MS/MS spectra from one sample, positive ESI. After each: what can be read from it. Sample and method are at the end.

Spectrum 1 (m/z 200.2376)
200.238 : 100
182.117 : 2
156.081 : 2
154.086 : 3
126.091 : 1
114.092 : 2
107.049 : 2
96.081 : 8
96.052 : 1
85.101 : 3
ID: Ion formula probably C13H30N+. tR 1.1 min.

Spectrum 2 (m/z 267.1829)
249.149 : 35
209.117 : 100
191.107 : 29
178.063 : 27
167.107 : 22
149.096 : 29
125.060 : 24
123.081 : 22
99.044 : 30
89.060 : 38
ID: By mass alone: 89.060 C4H9O2+. tR 2.4 min.

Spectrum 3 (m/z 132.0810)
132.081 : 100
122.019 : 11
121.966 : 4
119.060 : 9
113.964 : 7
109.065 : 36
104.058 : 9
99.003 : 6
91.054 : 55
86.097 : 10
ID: Ion formula C9H10N+; adduct and structure open. tR 4.2 min.

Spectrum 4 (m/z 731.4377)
615.385 : 20 = C31H55N2O10+
329.160 : 11 = C16H25O7+
295.202 : 100 = C16H27N2O3+
201.112 : 67 = C10H17O4+
197.165 : 20 = C11H21N2O+
147.065 : 62 = C6H11O4+
137.133 : 31 = C10H17+
129.055 : 88 = C6H9O3+
111.044 : 55 = C6H7O2+
101.060 : 33 = C5H9O2+
ID: Ion formula probably C36H63N2O13+. Confidence 0.51. tR 5.1 min.

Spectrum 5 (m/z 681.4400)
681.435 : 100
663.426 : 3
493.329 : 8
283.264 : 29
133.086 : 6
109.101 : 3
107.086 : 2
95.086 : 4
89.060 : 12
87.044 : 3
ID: By mass alone: 133.086 C6H13O3+, 109.101 C8H13+, 107.086 C8H11+, 95.086 C7H11+, 89.060 C4H9O2+, 87.044 C4H7O2+. tR 6.7 min.

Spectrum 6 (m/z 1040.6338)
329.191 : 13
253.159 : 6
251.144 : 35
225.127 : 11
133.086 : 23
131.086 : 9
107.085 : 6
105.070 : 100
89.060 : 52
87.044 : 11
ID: By mass alone: 133.086 C6H13O3+, 131.086 C10H11+, 107.085 C8H11+, 105.070 C8H9+, 89.060 C4H9O2+, 87.044 C4H7O2+. tR 6.8 min.

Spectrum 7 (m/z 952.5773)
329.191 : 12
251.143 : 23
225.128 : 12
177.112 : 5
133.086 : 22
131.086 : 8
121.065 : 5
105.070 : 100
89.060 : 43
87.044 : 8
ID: By mass alone: 133.086 C6H13O3+, 131.086 C10H11+, 105.070 C8H9+, 89.060 C4H9O2+, 87.044 C4H7O2+. tR 6.8 min.

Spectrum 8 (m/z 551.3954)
551.391 : 100 = C30H56NaO7+ precursor
313.273 : 7 = C19H37O3+
298.345 : 6
296.257 : 7
295.153 : 4
282.280 : 4
277.180 : 5 = C17H25O3+
239.126 : 23 = C11H20NaO4+
95.086 : 4 = C7H11+
84.002 : 3
ID: Ion formula probably C30H56NaO7+. tR 8.5 min.

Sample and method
Species named by the depositors: Homo sapiens
Mass spectrometer: Q Exactive
Extract: ethanol
Setting: house
Material: surface swab
Study: Homechem LCMS data
Keywords: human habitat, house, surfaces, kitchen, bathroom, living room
